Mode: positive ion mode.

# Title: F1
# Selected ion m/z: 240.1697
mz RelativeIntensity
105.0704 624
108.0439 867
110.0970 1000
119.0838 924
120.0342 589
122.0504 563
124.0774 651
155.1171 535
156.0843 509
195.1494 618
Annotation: By mass alone: 110.0970 C7H12N+, 105.0704 C8H9+. No confident formula. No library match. RT 1283 s.

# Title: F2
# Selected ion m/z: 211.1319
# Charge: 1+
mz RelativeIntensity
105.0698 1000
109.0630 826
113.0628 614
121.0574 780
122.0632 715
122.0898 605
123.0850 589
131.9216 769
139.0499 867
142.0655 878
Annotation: By mass alone: 139.0499 C6H7N2O2+, 105.0698 C8H9+. No confident formula. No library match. RT 1285 s.

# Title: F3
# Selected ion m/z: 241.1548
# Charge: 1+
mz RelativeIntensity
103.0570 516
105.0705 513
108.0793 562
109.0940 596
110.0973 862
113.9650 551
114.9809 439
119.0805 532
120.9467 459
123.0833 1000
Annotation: Ion formula probably C12H21N2O3+. This scan alone may not settle the call. Much of the strong signal is not assigned to this ion. RT 1286 s.

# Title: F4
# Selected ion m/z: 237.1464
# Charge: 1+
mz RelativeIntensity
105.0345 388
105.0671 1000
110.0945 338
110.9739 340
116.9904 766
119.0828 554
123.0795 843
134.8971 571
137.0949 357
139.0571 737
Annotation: Ion formula probably C12H22NaO3+. Much of the strong signal is not assigned to this ion. RT 1287 s.

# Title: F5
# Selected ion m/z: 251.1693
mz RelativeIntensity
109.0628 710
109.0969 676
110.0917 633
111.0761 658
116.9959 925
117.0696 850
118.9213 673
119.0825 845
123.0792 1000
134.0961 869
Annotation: No confident formula. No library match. RT 1291 s.

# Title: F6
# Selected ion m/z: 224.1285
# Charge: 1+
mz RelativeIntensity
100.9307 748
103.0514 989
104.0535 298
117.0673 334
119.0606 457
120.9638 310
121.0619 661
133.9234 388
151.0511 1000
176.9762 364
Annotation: Ion formula probably C12H18NO3+. Much of the strong signal is not assigned to this ion. RT 1294 s.

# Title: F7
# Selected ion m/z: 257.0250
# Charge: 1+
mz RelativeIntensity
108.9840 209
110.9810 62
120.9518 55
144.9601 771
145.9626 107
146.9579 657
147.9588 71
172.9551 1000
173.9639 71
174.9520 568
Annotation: Likely inorganic or metal-containing ion. RT 1295 s.

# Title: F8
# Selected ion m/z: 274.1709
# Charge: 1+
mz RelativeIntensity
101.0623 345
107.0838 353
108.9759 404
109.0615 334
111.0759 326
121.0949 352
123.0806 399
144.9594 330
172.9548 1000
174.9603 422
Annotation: No confident formula. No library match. RT 1296 s.

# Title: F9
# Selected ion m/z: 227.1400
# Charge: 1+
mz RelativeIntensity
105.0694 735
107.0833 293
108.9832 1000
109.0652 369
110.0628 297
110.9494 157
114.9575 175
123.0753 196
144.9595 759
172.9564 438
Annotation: Ion formula probably C11H19N2O3+. Another ion of the same compound would help confirm this. Much of the strong signal is not assigned to this ion. RT 1298 s.

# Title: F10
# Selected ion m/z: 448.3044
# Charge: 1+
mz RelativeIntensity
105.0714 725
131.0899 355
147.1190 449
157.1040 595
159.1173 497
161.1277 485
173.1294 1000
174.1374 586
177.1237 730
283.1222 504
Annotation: Ion formula probably C26H42NO5+. This scan alone may not settle the call. Much of the strong signal is not assigned to this ion. RT 1299 s.

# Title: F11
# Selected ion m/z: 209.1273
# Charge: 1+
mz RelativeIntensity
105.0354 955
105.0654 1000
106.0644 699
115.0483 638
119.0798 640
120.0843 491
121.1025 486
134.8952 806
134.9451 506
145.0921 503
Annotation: The ion at 105.0654 would be the monomer if this is a proton-bound dimer. By mass alone: 105.0654 C3H9N2O2+. No confident formula. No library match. RT 1300 s.

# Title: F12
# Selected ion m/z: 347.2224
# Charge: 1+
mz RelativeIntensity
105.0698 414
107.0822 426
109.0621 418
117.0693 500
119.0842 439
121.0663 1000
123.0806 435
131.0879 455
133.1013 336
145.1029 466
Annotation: The ion is C21H31O4+. This scan alone may not settle the call. Much of the strong signal is not assigned to this ion. RT 1303 s.

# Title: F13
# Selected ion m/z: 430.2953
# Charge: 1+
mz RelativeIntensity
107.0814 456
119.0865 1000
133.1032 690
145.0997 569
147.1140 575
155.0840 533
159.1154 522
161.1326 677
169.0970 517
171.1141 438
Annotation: Ion formula probably C26H40NO4+. Much of the strong signal is not assigned to this ion. RT 1304 s.

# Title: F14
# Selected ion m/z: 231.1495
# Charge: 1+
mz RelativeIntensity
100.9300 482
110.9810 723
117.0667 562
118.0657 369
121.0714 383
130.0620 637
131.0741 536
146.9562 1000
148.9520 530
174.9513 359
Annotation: By mass alone: 118.0657 C8H8N+. No confident formula. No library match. RT 1305 s.

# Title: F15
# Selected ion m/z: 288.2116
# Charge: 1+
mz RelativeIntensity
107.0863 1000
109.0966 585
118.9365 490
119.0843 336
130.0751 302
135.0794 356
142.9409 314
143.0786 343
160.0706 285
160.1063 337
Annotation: No confident formula. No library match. RT 1306 s.

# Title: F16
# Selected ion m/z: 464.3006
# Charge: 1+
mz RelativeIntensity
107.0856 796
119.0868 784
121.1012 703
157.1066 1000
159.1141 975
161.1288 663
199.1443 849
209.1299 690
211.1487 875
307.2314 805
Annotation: The ion is C26H42NO6+. Much of the strong signal is not assigned to this ion. RT 1307 s.

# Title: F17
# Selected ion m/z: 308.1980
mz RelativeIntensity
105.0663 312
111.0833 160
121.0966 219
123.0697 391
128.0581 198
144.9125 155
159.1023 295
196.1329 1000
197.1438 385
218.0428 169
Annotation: Ion formula probably C16H26N3O3+. Much of the strong signal is not assigned to this ion. RT 1309 s.

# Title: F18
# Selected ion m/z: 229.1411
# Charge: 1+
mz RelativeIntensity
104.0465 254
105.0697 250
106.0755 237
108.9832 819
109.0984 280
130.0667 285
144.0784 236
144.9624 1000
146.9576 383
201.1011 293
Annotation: No confident formula. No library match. RT 1310 s.

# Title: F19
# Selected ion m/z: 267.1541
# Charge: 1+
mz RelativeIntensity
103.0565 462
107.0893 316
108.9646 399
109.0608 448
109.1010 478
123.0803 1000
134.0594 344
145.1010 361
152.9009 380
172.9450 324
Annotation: By mass alone: 145.1010 C11H13+, 109.1010 C8H13+. No confident formula. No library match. RT 1312 s.

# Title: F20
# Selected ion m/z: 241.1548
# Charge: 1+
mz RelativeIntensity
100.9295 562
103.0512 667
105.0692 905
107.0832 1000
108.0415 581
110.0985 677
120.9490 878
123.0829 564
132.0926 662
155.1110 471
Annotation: Ion formula probably C12H21N2O3+. This scan alone may not settle the call. Much of the strong signal is not assigned to this ion. RT 1313 s.

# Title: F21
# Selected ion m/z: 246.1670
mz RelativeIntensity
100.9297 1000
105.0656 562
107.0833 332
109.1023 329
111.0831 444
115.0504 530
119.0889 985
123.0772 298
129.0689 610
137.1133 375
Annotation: No confident formula. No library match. RT 1315 s.

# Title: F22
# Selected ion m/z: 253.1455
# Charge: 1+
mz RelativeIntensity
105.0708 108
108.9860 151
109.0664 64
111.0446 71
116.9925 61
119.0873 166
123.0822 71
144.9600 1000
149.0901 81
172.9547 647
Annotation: By mass alone: 111.0446 C6H7O2+, 105.0708 C8H9+. No confident formula. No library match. RT 1317 s.

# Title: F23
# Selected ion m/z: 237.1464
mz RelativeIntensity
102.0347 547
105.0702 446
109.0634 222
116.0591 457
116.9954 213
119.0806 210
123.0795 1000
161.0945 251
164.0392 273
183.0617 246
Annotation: No confident formula. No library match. RT 1318 s.

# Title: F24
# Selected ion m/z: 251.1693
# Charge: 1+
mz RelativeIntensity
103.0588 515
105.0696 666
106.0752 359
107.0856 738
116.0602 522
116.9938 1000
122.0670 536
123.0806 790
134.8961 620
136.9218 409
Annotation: No confident formula. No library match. RT 1319 s.

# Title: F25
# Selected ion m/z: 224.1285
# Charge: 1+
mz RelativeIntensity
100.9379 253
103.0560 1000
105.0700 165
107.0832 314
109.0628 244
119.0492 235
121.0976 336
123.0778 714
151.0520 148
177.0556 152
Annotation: The ion is C12H18NO3+. Much of the strong signal is not assigned to this ion. RT 1321 s.

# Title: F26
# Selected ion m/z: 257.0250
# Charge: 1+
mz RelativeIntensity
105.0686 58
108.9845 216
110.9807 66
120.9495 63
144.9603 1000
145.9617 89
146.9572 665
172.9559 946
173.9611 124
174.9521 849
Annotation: Likely inorganic or metal-containing ion. RT 1322 s.

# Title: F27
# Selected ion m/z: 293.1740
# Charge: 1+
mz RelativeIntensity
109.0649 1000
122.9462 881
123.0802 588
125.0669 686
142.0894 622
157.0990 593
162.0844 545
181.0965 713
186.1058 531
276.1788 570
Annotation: No confident formula. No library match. RT 1323 s.

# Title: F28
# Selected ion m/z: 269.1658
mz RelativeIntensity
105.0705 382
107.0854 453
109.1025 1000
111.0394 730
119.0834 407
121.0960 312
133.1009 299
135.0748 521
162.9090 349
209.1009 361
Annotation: Ion formula probably C17H21N2O+. Much of the strong signal is not assigned to this ion. RT 1324 s.

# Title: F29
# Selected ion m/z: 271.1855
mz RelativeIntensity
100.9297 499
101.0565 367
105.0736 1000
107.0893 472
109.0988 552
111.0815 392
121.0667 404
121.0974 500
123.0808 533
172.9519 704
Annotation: By mass alone: 111.0815 C7H11O+. No confident formula. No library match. RT 1327 s.

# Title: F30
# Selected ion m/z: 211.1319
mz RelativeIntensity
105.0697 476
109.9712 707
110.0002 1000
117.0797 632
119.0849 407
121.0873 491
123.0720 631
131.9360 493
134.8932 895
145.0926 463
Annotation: By mass alone: 119.0849 C9H11+, 105.0697 C8H9+. No confident formula. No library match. RT 1328 s.

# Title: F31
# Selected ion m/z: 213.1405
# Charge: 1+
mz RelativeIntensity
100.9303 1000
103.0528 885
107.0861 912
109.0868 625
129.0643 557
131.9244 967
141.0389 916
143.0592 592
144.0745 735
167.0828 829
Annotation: By mass alone: 107.0861 C8H11+. No confident formula. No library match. RT 1333 s.

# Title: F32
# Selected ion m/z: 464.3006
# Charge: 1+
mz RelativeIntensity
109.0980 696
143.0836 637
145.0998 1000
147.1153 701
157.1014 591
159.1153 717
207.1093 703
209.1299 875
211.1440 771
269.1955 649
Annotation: The ion is C26H42NO6+. This scan alone may not settle the call. Much of the strong signal is not assigned to this ion. RT 1339 s.

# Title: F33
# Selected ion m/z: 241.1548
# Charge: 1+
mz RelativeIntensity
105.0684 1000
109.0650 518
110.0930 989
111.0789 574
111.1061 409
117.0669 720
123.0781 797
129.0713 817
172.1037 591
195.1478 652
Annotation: Mass differences fit CH2O2 to 195.1478. No confident formula. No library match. RT 1340 s.

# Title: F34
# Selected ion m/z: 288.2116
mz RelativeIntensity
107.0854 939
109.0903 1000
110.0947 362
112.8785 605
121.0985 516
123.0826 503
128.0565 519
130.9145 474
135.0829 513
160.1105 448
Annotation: No confident formula. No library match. RT 1341 s.

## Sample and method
Listed for the study as a whole: rat, mouse
Instrument: 6530 QTOF/MS
Preparation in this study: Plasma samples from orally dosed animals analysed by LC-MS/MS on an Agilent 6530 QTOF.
Sample metadata: material: plasma; time: 2 h
Project: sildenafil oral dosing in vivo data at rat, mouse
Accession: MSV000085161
